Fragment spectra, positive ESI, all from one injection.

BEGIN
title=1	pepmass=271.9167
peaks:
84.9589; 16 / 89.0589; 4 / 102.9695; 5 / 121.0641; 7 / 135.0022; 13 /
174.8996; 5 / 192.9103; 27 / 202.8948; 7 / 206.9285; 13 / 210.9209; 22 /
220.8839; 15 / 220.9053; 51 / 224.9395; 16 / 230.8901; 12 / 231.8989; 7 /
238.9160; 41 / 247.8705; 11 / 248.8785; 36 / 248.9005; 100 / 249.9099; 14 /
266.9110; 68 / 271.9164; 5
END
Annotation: Likely inorganic or metal-containing ion. Energy setting: 20.

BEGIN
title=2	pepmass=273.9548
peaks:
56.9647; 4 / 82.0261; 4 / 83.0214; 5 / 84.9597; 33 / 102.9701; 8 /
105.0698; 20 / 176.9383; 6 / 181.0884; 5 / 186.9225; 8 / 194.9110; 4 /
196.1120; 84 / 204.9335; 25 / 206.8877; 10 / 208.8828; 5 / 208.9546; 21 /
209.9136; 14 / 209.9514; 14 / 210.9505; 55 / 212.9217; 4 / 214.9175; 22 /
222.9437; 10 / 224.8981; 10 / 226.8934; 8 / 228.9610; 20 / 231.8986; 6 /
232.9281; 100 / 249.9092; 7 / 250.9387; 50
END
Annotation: Likely inorganic or metal-containing ion. Energy setting: 25.

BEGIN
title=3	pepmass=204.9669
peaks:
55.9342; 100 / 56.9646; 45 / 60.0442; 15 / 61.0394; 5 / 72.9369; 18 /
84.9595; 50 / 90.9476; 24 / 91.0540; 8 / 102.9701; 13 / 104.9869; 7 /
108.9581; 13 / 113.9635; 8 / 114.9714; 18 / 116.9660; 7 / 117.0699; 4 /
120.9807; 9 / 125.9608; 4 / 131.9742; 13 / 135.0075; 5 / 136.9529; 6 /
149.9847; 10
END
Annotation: Likely inorganic or metal-containing ion. Energy setting: 50.

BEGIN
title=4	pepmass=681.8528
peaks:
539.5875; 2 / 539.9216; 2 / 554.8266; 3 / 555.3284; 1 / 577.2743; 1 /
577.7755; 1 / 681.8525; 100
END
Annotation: Likely inorganic or metal-containing ion. Energy setting: 10.

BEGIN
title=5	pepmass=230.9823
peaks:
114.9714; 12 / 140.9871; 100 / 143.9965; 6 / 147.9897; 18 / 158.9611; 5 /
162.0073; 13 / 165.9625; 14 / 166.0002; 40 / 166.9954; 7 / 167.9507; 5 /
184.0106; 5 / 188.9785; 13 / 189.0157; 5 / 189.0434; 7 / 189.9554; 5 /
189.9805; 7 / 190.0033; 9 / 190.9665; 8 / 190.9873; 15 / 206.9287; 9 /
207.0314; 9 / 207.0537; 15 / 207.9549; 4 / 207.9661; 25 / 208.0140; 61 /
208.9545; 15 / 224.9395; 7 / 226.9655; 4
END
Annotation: Likely inorganic or metal-containing ion. Energy setting: 10.

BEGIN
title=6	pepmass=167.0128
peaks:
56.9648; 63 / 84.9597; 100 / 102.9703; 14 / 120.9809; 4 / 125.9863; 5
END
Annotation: Likely calcium adduct ion: CaC5H7N2O2+. Energy setting: 50.

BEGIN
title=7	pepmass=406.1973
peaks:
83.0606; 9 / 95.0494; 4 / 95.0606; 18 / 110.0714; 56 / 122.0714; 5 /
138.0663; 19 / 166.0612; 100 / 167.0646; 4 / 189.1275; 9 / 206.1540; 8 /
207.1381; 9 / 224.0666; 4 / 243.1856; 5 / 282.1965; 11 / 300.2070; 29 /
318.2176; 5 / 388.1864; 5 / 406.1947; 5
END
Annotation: Assigned ions: 300.2070 C18H26N3O+, 282.1965 C18H24N3+, 166.0612 C7H8N3O2+, 138.0663 C6H8N3O+, 110.0714 C5H8N3+, 95.0606 C5H7N2+. Ion formula probably C20H28N3O6+. Energy setting: 25.

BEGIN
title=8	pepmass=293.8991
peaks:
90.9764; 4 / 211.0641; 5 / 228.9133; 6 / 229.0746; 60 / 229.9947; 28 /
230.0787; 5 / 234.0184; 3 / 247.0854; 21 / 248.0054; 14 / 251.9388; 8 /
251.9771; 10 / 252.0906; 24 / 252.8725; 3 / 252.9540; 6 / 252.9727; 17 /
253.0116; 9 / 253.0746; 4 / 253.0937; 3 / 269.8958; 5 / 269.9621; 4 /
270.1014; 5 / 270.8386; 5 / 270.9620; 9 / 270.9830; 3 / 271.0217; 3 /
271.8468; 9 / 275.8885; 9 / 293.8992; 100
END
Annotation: Likely inorganic or metal-containing ion. A better scan would help confirm this. Energy setting: 10.

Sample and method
Study organism: Homo sapiens
Title: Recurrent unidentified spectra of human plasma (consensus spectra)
